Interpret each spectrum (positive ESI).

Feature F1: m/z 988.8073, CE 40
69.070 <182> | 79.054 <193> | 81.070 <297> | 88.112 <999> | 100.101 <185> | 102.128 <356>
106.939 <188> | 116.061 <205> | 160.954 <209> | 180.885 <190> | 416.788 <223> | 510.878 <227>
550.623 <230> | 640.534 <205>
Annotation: Fragments with one fitting formula: 102.128 C6H16N+, 88.112 C5H14N+, 81.070 C6H9+, 79.054 C6H7+, 69.070 C5H9+. The spectrum may be mixed. Retention time: 15.7 min.

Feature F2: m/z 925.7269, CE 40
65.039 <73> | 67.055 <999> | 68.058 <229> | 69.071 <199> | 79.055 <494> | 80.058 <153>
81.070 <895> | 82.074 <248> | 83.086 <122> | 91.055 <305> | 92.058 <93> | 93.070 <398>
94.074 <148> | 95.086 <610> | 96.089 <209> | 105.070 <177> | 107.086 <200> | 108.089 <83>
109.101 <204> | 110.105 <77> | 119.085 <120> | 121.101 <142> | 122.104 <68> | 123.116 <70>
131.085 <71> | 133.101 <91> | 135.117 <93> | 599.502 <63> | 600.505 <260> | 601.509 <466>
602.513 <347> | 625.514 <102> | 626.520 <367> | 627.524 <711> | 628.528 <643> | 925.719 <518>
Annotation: Fragments with one fitting formula: 135.117 C10H15+, 133.101 C10H13+, 131.085 C10H11+, 121.101 C9H13+, 119.085 C9H11+, 109.101 C8H13+, 107.086 C8H11+, 105.070 C8H9+, 95.086 C7H11+, 93.070 C7H9+, 91.055 C7H7+, 83.086 C6H11+, 81.070 C6H9+, 79.055 C6H7+, 69.071 C5H9+, 67.055 C5H7+, 65.039 C5H5+. The spectrum may be mixed. Retention time: 15.7 min.

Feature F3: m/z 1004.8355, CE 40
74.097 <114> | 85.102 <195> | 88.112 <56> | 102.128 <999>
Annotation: Fragments with one fitting formula: 102.128 C6H16N+, 88.112 C5H14N+, 85.102 C6H13+, 74.097 C4H12N+. The spectrum may be mixed. Retention time: 15.7 min.

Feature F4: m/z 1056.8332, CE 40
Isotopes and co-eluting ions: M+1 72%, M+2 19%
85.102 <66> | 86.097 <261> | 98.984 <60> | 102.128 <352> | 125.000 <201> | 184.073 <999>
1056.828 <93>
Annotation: C64H115NO8P+; most likely C64H114NO8P as [M+H]+. No structure assigned. Class: Glycerophospholipids. Retention time: 15.7 min.
Assigned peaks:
  85.102: C6H13+
  86.097: C5H12N+
  98.984: H4O4P+
  102.128: C6H16N+
  125.000: C2H6O4P+
  1056.828: C64H115NO8P+ (precursor)

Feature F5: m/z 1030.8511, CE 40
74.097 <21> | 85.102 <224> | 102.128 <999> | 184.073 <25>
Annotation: Fragments with one fitting formula: 102.128 C6H16N+, 85.102 C6H13+. The spectrum may be mixed. Retention time: 15.7 min.

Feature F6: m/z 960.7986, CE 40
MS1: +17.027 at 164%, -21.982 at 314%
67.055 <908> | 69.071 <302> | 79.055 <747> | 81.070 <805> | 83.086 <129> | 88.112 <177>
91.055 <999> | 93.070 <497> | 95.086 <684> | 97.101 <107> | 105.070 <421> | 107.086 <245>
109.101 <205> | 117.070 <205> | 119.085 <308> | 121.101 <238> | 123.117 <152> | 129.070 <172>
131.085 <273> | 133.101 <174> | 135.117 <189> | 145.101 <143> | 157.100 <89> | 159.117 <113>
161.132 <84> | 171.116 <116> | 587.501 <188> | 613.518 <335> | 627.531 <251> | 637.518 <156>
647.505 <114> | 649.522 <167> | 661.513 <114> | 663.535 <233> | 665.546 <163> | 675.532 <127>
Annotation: Fragments with one fitting formula: 161.132 C12H17+, 159.117 C12H15+, 145.101 C11H13+, 135.117 C10H15+, 133.101 C10H13+, 131.085 C10H11+, 129.070 C10H9+, 123.117 C9H15+, 121.101 C9H13+, 119.085 C9H11+, 117.070 C9H9+, 109.101 C8H13+, 107.086 C8H11+, 105.070 C8H9+, 97.101 C7H13+, 95.086 C7H11+, 93.070 C7H9+, 91.055 C7H7+, 88.112 C5H14N+, 83.086 C6H11+, 81.070 C6H9+, 79.055 C6H7+, 69.071 C5H9+, 67.055 C5H7+. Retention time: 15.7 min.

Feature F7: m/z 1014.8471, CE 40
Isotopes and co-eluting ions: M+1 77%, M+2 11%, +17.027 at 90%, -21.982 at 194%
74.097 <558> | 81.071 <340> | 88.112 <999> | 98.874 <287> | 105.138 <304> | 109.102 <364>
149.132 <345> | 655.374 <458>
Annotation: Best ion formula, uncertain: C66H112NO6+. Retention time: 15.7 min.
Assigned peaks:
  81.071: C6H9+
  109.102: C8H13+

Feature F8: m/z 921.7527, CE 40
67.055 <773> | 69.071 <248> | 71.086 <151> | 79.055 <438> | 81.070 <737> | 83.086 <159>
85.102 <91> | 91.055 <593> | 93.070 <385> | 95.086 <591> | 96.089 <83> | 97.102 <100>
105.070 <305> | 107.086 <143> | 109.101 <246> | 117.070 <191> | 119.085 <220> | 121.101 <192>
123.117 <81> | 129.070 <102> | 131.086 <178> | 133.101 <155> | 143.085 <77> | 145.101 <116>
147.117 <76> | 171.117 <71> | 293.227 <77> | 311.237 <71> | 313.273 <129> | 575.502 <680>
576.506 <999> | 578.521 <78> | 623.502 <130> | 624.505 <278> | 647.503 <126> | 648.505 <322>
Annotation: Fragments with one fitting formula: 171.117 C13H15+, 147.117 C11H15+, 145.101 C11H13+, 143.085 C11H11+, 133.101 C10H13+, 131.086 C10H11+, 129.070 C10H9+, 123.117 C9H15+, 121.101 C9H13+, 119.085 C9H11+, 117.070 C9H9+, 109.101 C8H13+, 107.086 C8H11+, 105.070 C8H9+, 97.102 C7H13+, 95.086 C7H11+, 93.070 C7H9+, 91.055 C7H7+, 85.102 C6H13+, 83.086 C6H11+, 81.070 C6H9+, 79.055 C6H7+, 71.086 C5H11+, 69.071 C5H9+, 67.055 C5H7+. The spectrum may be mixed. Retention time: 15.7 min.

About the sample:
Organism: Mus musculus
MS platform: Thermo Q Exactive Plus Orbitrap
Genotype: Fgf21 floxed control (wild type)
Time: 2 weeks post-surgery
Method: positive ion mode, reversed phase C18
Treatment: transverse aortic constriction
Material: heart
Run details: surgery: TAC
Project: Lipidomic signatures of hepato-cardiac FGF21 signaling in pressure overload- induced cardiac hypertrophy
